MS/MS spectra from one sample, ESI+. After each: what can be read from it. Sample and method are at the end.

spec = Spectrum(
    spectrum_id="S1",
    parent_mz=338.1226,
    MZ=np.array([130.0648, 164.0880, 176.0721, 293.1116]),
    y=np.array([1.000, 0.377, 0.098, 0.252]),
    label=["C9H8N+", "", "", ""]
)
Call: Likely formula C16H19NO7 ([M+H]+, ion C16H20NO7+). Retention 5.4 min.
Chance of each structure for C16H19NO7 [M+H]+: Iaa-glucose, O=C(Cc1c[nH]c2ccccc12)OC1OC(CO)C(O)C(O)C1O (40%); 1-DL-(Indole-3-acetyl)-myo-inositol, O=C(Cc1c[nH]c2ccccc12)OC1C(O)C(O)C(O)C(O)C1O (6%); N-glucopyranosyl indole-3-acetic acid, O=C(O)Cc1cn(C2OC(CO)C(O)C(O)C2O)c2ccccc12 (4%); not listed (50%)

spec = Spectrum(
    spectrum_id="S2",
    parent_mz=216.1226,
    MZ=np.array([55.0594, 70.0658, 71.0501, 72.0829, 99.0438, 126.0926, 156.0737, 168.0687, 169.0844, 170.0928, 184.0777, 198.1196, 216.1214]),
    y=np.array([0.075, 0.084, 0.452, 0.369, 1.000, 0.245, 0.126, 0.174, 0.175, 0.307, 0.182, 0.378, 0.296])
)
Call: Best ion formula, uncertain: C10H18NO4+. The call may need more than this one scan. Retention 5.4 min.

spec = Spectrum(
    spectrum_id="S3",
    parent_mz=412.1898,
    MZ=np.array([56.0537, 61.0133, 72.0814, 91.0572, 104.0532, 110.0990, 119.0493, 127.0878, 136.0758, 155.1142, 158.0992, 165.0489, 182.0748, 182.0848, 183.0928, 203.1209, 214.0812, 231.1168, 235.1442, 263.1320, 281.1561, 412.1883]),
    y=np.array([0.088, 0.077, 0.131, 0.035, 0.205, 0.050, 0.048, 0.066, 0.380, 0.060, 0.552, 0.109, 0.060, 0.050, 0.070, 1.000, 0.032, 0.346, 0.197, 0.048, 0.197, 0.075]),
    label=["", "", "C4H10N+", "", "C4H10NS+", "", "C8H7O+", "C6H11N2O+", "C8H10NO+", "", "C8H16NS+", "C8H9N2S+", "C8H12N3S+", "C6H16NO3S+", "C12H11N2+", "C9H19N2OS+", "", "", "C13H19N2O2+", "C12H23O4S+", "", "C19H30N3O5S+ (precursor)"]
)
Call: Likely formula C19H29N3O5S ([M+H]+, ion C19H30N3O5S+). Retention 5.5 min.
Chance of each structure for C19H29N3O5S [M+H]+: Met-Val-Tyr, CSCCC(N)C(=O)NC(C(=O)NC(Cc1ccc(O)cc1)C(=O)O)C(C)C (11%); Val-Met-Tyr, CSCCC(NC(=O)C(N)C(C)C)C(=O)NC(Cc1ccc(O)cc1)C(=O)O (10%); CCCC(NC(=O)C(N)CCSC)C(=O)NC(Cc1ccc(O)cc1)C(=O)O (in silico) (4%); not listed (75%)

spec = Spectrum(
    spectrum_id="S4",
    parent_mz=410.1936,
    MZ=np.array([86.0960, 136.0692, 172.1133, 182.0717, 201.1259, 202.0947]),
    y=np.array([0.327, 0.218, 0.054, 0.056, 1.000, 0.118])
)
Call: Fragments with one fitting formula: 172.1133 C12H14N+, 86.0960 C5H12N+. Often a marker: 86.0960 (leucine or isoleucine immonium); isomers are possible. Retention 5.4 min.

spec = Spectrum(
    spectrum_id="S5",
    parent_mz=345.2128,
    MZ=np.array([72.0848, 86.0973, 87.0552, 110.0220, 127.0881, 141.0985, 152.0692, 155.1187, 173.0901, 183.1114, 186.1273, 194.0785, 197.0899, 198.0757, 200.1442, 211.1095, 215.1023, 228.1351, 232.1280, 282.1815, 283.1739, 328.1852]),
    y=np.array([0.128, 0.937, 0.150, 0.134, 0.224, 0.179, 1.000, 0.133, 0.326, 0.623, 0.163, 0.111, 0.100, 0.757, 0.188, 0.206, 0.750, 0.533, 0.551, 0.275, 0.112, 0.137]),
    label=["", "C5H12N+", "C3H7N2O+", "", "", "", "C6H8N4O+•", "C8H15N2O+", "", "", "C13H16N+", "C5H12N3O5+", "", "C9H12NO4+", "C14H18N+", "", "C9H15N2O4+", "C10H18N3O3+", "", "C14H24N3O3+ (CH5NO2 lost)", "", ""]
)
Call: [M+H]+ of C15H28N4O5; a weak lead is Ile-Asn-Val, CCC(C)C(N)C(=O)NC(CC(N)=O)C(=O)NC(C(=O)O)C(C)C or something close to it. Class: Polypeptides. Retention 5.3 min.
Chance of each structure for C15H28N4O5 [M+H]+: Ile-Asn-Val, CCC(C)C(N)C(=O)NC(CC(N)=O)C(=O)NC(C(=O)O)C(C)C (38%); Leu-Asn-Val, CC(C)CC(N)C(=O)NC(CC(N)=O)C(=O)NC(C(=O)O)C(C)C (7%); not listed (55%)

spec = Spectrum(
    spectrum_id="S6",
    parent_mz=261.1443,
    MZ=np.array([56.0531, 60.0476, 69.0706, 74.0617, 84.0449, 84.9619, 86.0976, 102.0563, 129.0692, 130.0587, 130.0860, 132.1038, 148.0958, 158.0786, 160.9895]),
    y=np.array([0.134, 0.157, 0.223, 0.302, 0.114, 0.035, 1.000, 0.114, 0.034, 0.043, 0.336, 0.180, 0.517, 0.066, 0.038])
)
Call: Likely formula C11H20N2O5 ([M+H]+, ion C11H21N2O5+). Retention 5.6 min.

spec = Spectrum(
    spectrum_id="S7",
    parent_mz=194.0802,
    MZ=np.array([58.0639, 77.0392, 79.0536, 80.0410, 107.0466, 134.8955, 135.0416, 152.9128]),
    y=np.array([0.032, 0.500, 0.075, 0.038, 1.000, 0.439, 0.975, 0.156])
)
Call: Composition C10H12NO3+; not identified further. This scan alone may not settle the call. Some main peaks are unassigned, so the spectrum may be mixed. Retention 5.4 min.

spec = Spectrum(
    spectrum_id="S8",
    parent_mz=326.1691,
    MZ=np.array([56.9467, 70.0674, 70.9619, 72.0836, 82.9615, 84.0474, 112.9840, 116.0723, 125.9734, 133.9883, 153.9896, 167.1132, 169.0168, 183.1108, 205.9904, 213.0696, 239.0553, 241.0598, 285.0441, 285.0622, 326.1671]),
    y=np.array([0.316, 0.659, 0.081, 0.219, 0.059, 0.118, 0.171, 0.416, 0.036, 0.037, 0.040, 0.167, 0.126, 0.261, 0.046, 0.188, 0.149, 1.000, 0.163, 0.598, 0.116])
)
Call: Composition C15H24N3O5+; not identified further. This scan alone may not settle the call. Some main peaks are unassigned, so the spectrum may be mixed. Retention 5.7 min.

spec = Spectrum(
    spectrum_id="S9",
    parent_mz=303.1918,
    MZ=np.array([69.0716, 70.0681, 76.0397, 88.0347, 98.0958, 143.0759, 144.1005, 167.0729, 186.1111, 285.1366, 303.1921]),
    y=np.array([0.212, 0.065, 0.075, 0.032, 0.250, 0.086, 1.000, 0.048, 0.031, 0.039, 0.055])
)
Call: Best ion formula, uncertain: C14H27N2O5+. This scan alone may not settle the call. Retention 5.5 min.

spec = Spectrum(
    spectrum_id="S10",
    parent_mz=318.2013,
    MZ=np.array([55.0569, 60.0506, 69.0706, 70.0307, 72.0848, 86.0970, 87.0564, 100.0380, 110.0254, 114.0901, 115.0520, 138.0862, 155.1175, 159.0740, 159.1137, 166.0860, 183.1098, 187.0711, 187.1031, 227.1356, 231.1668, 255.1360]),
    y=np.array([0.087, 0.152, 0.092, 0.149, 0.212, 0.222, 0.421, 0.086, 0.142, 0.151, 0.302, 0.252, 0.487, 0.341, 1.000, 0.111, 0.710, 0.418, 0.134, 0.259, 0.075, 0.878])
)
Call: Best ion formula, uncertain: C14H28N3O5+. This scan alone may not settle the call. Retention 5.1 min.

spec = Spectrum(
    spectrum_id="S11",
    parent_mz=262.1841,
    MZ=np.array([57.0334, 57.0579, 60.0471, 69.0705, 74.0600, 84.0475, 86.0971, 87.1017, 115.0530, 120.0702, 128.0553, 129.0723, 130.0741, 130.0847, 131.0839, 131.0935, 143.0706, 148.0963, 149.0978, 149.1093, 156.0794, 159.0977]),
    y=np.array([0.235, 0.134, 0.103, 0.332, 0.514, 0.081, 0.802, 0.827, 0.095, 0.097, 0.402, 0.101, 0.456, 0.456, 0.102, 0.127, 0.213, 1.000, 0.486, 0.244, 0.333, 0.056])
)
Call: Fragments with one fitting formula: 86.0971 C5H12N+, 74.0600 C3H8NO+, 69.0705 C5H9+, 57.0334 C3H5O+. Often a marker: 86.0971 (leucine or isoleucine immonium); isomers are possible. Retention 5.6 min.

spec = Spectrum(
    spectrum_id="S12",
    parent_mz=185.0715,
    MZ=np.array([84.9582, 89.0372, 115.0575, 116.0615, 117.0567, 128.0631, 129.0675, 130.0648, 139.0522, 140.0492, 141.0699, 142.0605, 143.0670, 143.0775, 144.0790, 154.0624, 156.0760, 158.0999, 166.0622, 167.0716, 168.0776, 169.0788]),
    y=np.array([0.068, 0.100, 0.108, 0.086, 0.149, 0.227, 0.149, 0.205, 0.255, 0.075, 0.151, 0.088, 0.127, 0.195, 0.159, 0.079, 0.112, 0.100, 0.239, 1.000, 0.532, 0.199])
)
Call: Fragments with one fitting formula: 141.0699 C11H9+, 130.0648 C9H8N+. Often a marker: 130.0648 (indole methylene); isomers are possible. Retention 5.6 min.

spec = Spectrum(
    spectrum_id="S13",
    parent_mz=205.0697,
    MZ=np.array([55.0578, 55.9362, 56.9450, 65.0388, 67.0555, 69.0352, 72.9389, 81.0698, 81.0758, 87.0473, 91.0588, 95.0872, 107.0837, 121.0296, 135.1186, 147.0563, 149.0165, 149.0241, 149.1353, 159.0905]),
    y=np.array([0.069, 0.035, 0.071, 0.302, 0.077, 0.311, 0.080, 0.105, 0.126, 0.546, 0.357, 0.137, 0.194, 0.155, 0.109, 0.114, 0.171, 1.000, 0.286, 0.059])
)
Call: Fragments with one fitting formula: 81.0698 C6H9+, 65.0388 C5H5+. Retention 5.1 min.

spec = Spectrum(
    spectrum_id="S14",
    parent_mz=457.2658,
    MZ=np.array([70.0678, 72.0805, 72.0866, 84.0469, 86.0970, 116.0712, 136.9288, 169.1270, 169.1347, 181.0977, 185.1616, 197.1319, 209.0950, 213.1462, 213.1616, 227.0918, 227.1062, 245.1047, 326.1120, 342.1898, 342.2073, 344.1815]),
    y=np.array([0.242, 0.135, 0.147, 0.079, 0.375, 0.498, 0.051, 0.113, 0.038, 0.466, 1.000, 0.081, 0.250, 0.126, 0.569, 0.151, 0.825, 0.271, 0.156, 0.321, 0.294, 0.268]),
    label=["", "C4H10N+", "", "", "C5H12N+", "C5H10NO2+", "", "", "", "C9H13N2O2+", "", "C15H17+", "C13H11N3+•", "", "", "C11H15O5+", "C15H15O2+", "C12H13N4O2+", "C14H18N2O7+•", "C15H26N4O5+•", "C19H26N4O2+•", "C15H26N3O6+"]
)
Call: Likely formula C21H36N4O7 ([M+H]+, ion C21H37N4O7+). Retention 5.1 min.
Chance of each structure for C21H36N4O7 [M+H]+: CC(C)CC(NC(=O)C(N)C(C)C)C(=O)NC(CCC(=O)O)C(=O)N1CCCC1C(=O)O (in silico) (8%); CCC(C)C(NC(=O)C(N)C(C)C)C(=O)NC(CCC(=O)O)C(=O)N1CCCC1C(=O)O (in silico) (5%); not listed (87%)

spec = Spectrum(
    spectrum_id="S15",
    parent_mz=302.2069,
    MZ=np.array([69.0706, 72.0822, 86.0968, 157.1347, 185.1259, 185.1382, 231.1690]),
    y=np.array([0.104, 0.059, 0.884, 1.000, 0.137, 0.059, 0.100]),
    label=["C5H9+", "", "C5H12N+", "C8H17N2O+", "", "", ""]
)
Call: [M+H]+ of C14H27N3O4; a weak lead is Ala-Ile-Val, CCC(C)C(NC(=O)C(C)N)C(=O)NC(C(=O)O)C(C)C or something close to it. Retention 5.2 min.
Chance of each structure for C14H27N3O4 [M+H]+: Ala-Ile-Val, CCC(C)C(NC(=O)C(C)N)C(=O)NC(C(=O)O)C(C)C (59%); Ala-Leu-Val, CC(C)CC(NC(=O)C(C)N)C(=O)NC(C(=O)O)C(C)C (6%); not listed (35%)

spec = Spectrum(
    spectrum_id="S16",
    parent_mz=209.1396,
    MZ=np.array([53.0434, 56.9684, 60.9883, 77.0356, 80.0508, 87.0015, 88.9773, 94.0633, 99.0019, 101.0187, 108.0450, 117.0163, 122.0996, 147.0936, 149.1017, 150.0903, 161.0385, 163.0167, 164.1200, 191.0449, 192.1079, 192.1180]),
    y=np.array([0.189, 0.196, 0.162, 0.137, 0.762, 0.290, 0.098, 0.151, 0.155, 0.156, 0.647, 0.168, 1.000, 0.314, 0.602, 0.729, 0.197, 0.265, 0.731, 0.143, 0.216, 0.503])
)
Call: Fragments with one fitting formula: 108.0450 C6H6NO+. Retention 5.2 min.

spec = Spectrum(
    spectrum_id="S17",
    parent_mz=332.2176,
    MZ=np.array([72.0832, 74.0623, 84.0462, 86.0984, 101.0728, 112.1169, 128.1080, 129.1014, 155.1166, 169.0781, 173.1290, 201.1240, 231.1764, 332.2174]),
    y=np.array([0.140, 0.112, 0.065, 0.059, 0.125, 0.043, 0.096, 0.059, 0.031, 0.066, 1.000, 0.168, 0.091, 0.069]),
    label=["", "", "", "", "", "", "C7H14NO+", "", "", "", "C8H17N2O2+", "C9H17N2O3+", "", "C15H30N3O5+ (precursor)"]
)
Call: Likely formula C15H29N3O5 ([M+H]+, ion C15H30N3O5+). This scan alone may not settle the call. Retention 5.1 min.
Chance of each structure for C15H29N3O5 [M+H]+: Thr-Val-Leu, CC(C)CC(NC(=O)C(NC(=O)C(N)C(C)O)C(C)C)C(=O)O (19%); Thr-Val-Ile, CCC(C)C(NC(=O)C(NC(=O)C(N)C(C)O)C(C)C)C(=O)O (8%); not listed (73%)

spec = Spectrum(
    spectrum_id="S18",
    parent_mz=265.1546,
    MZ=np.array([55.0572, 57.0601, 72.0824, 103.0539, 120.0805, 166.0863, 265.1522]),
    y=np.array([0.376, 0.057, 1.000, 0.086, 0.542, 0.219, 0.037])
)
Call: Best ion formula, uncertain: C14H21N2O3+. The call may need more than this one scan. Some main peaks are unassigned, so the spectrum may be mixed. Retention 5.3 min.

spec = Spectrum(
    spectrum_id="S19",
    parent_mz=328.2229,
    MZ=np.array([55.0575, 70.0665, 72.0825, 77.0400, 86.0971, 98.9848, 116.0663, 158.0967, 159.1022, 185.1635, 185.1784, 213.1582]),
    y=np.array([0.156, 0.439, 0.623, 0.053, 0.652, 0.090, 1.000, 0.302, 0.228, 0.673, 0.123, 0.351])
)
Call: Best ion formula, uncertain: C16H30N3O4+. The call may need more than this one scan. Retention 5.4 min.

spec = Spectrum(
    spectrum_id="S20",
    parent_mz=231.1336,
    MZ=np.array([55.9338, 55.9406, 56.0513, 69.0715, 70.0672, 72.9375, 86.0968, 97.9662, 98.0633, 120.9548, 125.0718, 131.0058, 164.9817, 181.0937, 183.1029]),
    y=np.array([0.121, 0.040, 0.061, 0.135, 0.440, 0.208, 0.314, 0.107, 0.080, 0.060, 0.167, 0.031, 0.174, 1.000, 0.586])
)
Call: Composition C10H19N2O4+; not identified further. This scan alone may not settle the call. Some main peaks are unassigned, so the spectrum may be mixed. Retention 5.2 min.

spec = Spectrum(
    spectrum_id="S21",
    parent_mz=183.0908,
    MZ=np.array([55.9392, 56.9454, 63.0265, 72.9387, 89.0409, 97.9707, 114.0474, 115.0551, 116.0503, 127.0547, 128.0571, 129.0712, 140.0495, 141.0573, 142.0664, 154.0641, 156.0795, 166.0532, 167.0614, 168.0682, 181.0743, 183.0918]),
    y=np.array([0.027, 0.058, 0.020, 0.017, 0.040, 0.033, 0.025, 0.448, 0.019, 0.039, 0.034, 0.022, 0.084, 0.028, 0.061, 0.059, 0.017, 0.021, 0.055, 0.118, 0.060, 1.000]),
    label=["", "", "", "", "", "", "", "C9H7+ (C3H4N2 lost)", "C8H6N+ (C4H5N lost)", "C10H7+ (C2H4N2 lost)", "", "", "C10H6N+ (C2H5N lost)", "", "C10H8N+ (C2H3N lost)", "", "", "", "C11H7N2+ (CH4 lost)", "C11H8N2+•", "", "C12H11N2+ (precursor)"]
)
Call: Likely Harman, Cc1nccc2c1[nH]c1ccccc12 or a close isomer (C12H10N2, [M+H]+). Class: Harmala alkaloids. Retention 5.5 min.
Chance of each structure for C12H10N2 [M+H]+: Harman, Cc1nccc2c1[nH]c1ccccc12 (39%); not listed (61%)

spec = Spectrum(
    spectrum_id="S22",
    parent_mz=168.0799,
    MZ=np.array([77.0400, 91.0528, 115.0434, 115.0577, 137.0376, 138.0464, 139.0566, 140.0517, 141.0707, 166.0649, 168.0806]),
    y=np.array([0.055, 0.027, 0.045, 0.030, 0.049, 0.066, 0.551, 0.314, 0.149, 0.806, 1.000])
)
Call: Composition C12H10N+; not identified further. Possibly formed in the source. Retention 5.5 min.

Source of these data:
Source given for the study: vinegar
Mass spectrometer: Agilent 5977B,  TripleTOF5600
Material: commercial vinegar
Data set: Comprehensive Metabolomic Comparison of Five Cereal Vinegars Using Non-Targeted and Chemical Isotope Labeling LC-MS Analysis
